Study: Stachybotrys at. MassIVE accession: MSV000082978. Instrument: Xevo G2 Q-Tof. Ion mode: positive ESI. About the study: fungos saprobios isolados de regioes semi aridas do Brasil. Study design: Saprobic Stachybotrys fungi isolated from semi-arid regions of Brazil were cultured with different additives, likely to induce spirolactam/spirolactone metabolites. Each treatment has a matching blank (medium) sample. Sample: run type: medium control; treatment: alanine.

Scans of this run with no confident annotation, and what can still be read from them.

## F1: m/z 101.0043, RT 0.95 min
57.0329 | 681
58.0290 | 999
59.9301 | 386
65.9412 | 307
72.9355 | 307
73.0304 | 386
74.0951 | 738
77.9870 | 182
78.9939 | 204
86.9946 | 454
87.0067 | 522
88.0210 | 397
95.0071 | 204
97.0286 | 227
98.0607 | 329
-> The ion is C2H6NaOS+. This ion alone may not settle the call. Some main peaks are unassigned, so the spectrum may be mixed.

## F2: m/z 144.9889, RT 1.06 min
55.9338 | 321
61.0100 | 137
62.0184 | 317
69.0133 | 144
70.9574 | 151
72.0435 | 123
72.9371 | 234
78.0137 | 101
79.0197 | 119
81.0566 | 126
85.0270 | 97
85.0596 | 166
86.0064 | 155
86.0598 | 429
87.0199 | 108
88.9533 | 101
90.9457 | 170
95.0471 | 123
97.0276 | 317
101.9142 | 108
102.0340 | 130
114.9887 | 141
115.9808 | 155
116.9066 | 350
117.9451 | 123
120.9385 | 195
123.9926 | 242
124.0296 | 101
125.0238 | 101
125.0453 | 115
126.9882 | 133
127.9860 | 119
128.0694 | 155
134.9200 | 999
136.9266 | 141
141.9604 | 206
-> Likely inorganic or metal-containing ion. A better scan would help confirm this.

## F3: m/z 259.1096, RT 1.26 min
70.0646 | 295 [C4H8N+ loss of C10H7NO3]
91.0539 | 168 [C7H7+ loss of C7H8N2O3]
97.0407 | 51
98.0580 | 52
105.0447 | 70 [C6H5N2+ loss of C8H10O3]
107.0492 | 999 [C7H7O+ loss of C7H8N2O2]
108.0553 | 45
113.0699 | 61 [C5H9N2O+ loss of C9H6O2]
115.0492 | 45 [C4H7N2O2+ loss of C10H8O]
125.0701 | 818 [C6H9N2O+ loss of C8H6O2]
130.0644 | 169 [C9H8N+ loss of C5H7NO3]
131.0484 | 72 [C9H7O+ loss of C5H8N2O2]
133.0523 | 59
134.9557 | 53
136.0757 | 475 [C8H10NO+ loss of C6H5NO2]
148.0754 | 48 [C9H10NO+ loss of C5H5NO2]
151.0497 | 99 [C7H7N2O2+ loss of C7H8O]
152.0561 | 49
153.0649 | 138 [C7H9N2O2+ loss of C7H6O]
154.0720 | 46
155.0819 | 179 [C7H11N2O2+ loss of C7H4O]
158.0585 | 66 [C10H8NO+ loss of C4H7NO2]
167.0680 | 45
175.0897 | 105
176.1061 | 61 [C11H14NO+ loss of C3HNO2]
182.0811 | 55 [C9H12NO3+ loss of C5H3N]
193.0758 | 53 [C13H9N2+ loss of CH6O3]
197.1285 | 50
203.0807 | 147 [C11H11N2O2+ loss of C3H4O]
203.1188 | 267
204.1208 | 50
221.0711 | 51
222.0651 | 45
231.1118 | 85 [C13H15N2O2+ loss of CO]
233.1279 | 85
245.0893 | 59
-> Ion formula probably C14H15N2O3+.

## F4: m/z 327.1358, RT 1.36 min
72.0804 | 45 [C4H10N+]
86.0978 | 46
91.0541 | 110 [C7H7+]
96.0303 | 35
105.0434 | 30
107.0488 | 750 [C7H7O+]
113.0340 | 47 [C4H5N2O2+]
114.0416 | 232
116.0694 | 45 [C5H10NO2+]
118.0651 | 32
119.0473 | 130
120.0495 | 48
120.0805 | 81 [C8H10N+]
135.0682 | 31
136.0752 | 999 [C8H10NO+ loss of C10H9NO3]
137.0787 | 104
146.0578 | 45
147.0453 | 86
147.0667 | 36
151.0927 | 31
172.9788 | 29
173.9929 | 29
176.0690 | 34
185.1621 | 50
193.0954 | 45 [C10H13N2O2+ loss of C8H6O2]
213.1583 | 39
221.0931 | 240
223.1006 | 34
250.1247 | 31
254.1130 | 85
255.1212 | 48
261.1194 | 31
285.2767 | 41
299.1389 | 90 [C17H19N2O3+ loss of CO]
300.1384 | 36
327.1317 | 126 [C18H19N2O4+ (precursor)]
-> Likely O=C1NC(Cc2ccc(O)cc2)C(=O)NC1Cc1ccc(O)cc1 or a close isomer (C18H18N2O4, [M+H]+). Class: Carboxylic acids and derivatives.
Candidates for C18H18N2O4 [M+H]+, with the chance of each: O=C1NC(Cc2ccc(O)cc2)C(=O)NC1Cc1ccc(O)cc1: 75%; not listed: 25%

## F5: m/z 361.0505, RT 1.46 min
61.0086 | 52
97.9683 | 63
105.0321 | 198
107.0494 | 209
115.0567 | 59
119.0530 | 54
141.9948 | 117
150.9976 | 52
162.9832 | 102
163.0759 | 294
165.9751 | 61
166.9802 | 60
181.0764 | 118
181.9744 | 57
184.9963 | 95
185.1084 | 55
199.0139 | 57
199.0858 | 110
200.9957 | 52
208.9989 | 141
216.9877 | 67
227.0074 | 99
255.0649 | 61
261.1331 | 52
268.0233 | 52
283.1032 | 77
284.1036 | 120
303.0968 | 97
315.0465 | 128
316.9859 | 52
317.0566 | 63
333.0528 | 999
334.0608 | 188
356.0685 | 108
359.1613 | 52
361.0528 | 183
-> Mass differences fit CO to 333.0528. By mass alone: 107.0494 C7H7O+. Formula candidates: C16H13N2O6S+ (65% of fragment height). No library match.

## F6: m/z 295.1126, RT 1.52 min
69.0315 | 42
75.0440 | 43 [C3H7O2+]
84.0443 | 47 [C4H6NO+]
91.0540 | 439 [C7H7+]
93.0699 | 42 [C7H9+]
98.0481 | 44
101.0018 | 42
102.0548 | 57 [C4H8NO2+ loss of C10H11NOS]
103.0561 | 56 [C5H11S+ loss of C9H8N2O3]
106.0258 | 44
108.0521 | 42
112.0267 | 43
120.0818 | 107
130.0675 | 69 [C6H12NS+ loss of C8H7NO3]
133.9890 | 50
134.0373 | 50
143.0691 | 47 [C7H11O3+ loss of C7H8N2S]
144.0805 | 46 [C10H10N+ loss of C4H9NO3S]
148.0393 | 66 [C8H6NO2+ loss of C6H13NOS]
149.0229 | 71 [C8H5O3+ loss of C6H14N2S]
151.1260 | 48
155.0881 | 50 [C9H15S+ loss of C5H4N2O3]
167.0827 | 51
175.0867 | 165 [C10H11N2O+ loss of C4H8O2S]
178.9455 | 48
186.0930 | 70 [C9H16NOS+ loss of C5H3NO2]
197.1297 | 70
203.1161 | 121 [C12H15N2O+ loss of C2H4O2S]
209.1094 | 48 [C11H17N2S+ loss of C3H2O3]
231.1116 | 999 [C13H15N2O2+ loss of CH4OS]
232.1146 | 142
233.1192 | 94
252.0797 | 44
257.2478 | 67
259.1066 | 53 [C14H15N2O3+ loss of H4S]
275.0675 | 47
-> C14H19N2O3S+; most likely C14H18N2O3S as [M+H]+. No structure assigned. A better scan would help confirm this.

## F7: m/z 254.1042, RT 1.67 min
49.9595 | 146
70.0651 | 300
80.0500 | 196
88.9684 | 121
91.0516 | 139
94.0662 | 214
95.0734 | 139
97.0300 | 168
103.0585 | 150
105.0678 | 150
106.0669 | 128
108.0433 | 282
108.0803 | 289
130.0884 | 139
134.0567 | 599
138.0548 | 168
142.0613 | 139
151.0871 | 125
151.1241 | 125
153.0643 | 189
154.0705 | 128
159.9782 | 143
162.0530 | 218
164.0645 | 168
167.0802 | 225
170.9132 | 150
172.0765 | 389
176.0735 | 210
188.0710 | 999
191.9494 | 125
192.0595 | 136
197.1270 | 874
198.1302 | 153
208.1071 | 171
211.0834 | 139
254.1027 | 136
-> Ion formula probably C12H16NO5+.

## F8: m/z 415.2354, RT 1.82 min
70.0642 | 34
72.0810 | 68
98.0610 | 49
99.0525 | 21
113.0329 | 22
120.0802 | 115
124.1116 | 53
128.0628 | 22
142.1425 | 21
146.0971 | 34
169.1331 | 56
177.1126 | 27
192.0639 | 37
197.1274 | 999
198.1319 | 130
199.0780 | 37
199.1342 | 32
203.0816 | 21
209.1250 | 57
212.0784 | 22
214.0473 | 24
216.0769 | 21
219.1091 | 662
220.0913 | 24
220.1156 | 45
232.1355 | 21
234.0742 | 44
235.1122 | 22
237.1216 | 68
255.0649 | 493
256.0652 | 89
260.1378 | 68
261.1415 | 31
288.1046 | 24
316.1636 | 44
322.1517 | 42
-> By mass alone: 124.1116 C8H14N+, 120.0802 C8H10N+, 72.0810 C4H10N+. No confident formula. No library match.

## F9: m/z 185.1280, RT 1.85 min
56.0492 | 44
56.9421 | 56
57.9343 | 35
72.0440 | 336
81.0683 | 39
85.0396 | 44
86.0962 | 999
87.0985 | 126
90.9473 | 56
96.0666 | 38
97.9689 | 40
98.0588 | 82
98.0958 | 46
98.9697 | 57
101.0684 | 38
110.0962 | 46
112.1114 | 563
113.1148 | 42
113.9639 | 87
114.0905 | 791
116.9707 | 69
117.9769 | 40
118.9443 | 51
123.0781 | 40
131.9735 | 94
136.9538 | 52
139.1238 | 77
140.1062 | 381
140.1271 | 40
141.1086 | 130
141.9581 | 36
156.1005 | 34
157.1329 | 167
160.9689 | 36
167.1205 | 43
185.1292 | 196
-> By mass alone: 112.1114 C7H14N+, 86.0962 C5H12N+, 72.0440 C3H6NO+. Possible markers: 86.0962 (leucine or isoleucine immonium). No confident formula. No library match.

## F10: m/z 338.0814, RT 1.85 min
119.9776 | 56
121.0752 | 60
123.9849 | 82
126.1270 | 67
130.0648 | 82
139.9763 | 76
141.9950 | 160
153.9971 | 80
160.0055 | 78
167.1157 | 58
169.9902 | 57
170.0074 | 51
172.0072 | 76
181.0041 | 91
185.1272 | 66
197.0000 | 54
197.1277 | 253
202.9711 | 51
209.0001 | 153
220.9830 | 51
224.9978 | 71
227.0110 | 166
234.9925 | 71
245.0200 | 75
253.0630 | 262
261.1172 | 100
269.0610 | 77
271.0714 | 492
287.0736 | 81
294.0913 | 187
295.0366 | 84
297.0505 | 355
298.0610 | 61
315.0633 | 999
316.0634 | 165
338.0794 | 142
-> By mass alone: 170.0074 C6H4NO5+, 130.0648 C9H8N+, 126.1270 C8H16N+, 121.0752 C7H9N2+. No confident formula. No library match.

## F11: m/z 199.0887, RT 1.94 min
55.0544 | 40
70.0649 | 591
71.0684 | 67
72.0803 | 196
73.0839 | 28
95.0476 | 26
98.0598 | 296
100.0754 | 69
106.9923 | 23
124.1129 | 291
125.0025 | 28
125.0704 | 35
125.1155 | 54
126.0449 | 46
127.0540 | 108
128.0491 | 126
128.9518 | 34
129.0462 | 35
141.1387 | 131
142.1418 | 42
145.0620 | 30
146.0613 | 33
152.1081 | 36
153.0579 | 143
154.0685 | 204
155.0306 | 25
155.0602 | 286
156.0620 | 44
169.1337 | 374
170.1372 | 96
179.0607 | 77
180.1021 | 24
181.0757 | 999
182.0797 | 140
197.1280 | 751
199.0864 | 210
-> Ion formula probably C12H11N2O+. This spectrum alone may not be enough to confirm it.

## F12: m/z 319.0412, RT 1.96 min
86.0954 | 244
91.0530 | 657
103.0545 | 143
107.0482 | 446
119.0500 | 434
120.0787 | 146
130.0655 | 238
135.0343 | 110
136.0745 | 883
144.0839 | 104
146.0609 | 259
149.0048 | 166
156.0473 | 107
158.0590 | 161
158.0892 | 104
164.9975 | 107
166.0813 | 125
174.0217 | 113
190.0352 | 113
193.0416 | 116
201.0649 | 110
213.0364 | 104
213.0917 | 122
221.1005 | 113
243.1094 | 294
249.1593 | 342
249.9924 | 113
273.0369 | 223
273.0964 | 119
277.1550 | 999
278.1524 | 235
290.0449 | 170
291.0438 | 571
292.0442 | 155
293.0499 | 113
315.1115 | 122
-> Mass differences fit CO to 291.0438. By mass alone: 103.0545 C8H7+, 86.0954 C5H12N+. Possible markers: 86.0954 (leucine or isoleucine immonium). No confident formula. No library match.

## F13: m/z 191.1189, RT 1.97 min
74.9548 | 62
77.0398 | 82
86.0959 | 129 [C5H12N+ loss of C6H3NO]
91.0551 | 234
104.0506 | 118
105.0413 | 210
106.0636 | 112
108.0456 | 69
113.9640 | 69
114.0915 | 95 [C6H12NO+ loss of C5H3N]
116.0506 | 94
116.9626 | 110
117.0566 | 101 [C8H7N+•]
119.0492 | 92 [C8H7O+ loss of C3H8N2]
120.0814 | 99 [C8H10N+ loss of C3H5NO]
121.0481 | 80
128.0528 | 185
129.0017 | 67
129.0457 | 67
130.0379 | 86
132.0441 | 144 [C8H6NO+ loss of C3H9N]
132.0681 | 75
133.0615 | 71
137.9529 | 65
139.0394 | 82
144.0470 | 69
146.0599 | 999 [C9H8NO+ loss of C2H7N]
146.0930 | 94
147.0655 | 116
147.0901 | 75 [C9H11N2+ loss of C2H4O]
148.0781 | 127
154.9692 | 67
156.0502 | 118
164.9795 | 67
173.0676 | 95
185.1108 | 65
-> Ion formula probably C11H15N2O+.

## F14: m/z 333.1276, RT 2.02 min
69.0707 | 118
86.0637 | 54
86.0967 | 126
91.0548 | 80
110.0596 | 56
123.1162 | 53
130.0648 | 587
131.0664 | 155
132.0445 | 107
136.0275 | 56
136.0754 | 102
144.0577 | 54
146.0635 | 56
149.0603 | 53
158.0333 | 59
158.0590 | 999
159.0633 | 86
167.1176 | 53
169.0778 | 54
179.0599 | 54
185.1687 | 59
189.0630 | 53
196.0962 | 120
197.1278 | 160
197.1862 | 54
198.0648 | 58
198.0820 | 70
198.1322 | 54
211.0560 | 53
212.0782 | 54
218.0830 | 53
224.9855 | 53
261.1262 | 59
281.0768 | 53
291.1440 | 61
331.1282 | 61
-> By mass alone: 130.0648 C9H8N+, 123.1162 C9H15+, 91.0548 C7H7+, 86.0967 C5H12N+, 69.0707 C5H9+. Possible markers: 130.0648 (indole methylene). No confident formula. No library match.

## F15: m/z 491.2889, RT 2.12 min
70.0647 | 259 [C4H8N+]
72.0824 | 33
113.0564 | 33
120.0785 | 74
123.0247 | 38
126.0890 | 35
130.0664 | 32
136.0751 | 333 [C8H10NO+]
146.0599 | 35
150.0555 | 35
169.0726 | 87
174.0009 | 33
184.9947 | 39
195.0419 | 34
205.0969 | 33
205.9849 | 40
211.1477 | 53 [C16H19+]
212.9991 | 33
215.0818 | 33
216.0189 | 33
216.0654 | 33
229.1539 | 999 [C11H21N2O3+]
229.1803 | 47 [C13H25O3+]
230.1558 | 151
235.1410 | 58
274.8972 | 33
277.1510 | 71
316.9919 | 37
326.1747 | 57 [C20H24NO3+ loss of C5H15N3O3]
337.9399 | 39
339.9744 | 36
369.1780 | 34
399.0778 | 33
412.9553 | 35
437.8204 | 33
489.2377 | 116
-> Ion formula probably C25H39N4O6+.
Candidates for C25H38N4O6 [M+H]+, with the chance of each: tyrosyl-l-valyl-l-prolyl-l-leucine, CC(C)CC(NC(=O)C1CCCN1C(=O)C(NC(=O)C(N)Cc1ccc(O)cc1)C(C)C)C(=O)O: 20%; CCC(C)C(NC(=O)C1CCCN1C(=O)C(Cc1ccc(O)cc1)NC(=O)C(N)C(C)C)C(=O)O (in silico): 3%; CCC(C)C(NC(=O)C1CCCN1C(=O)C(NC(=O)C(N)Cc1ccc(O)cc1)C(C)C)C(=O)O (in silico): 3%; not listed: 74%
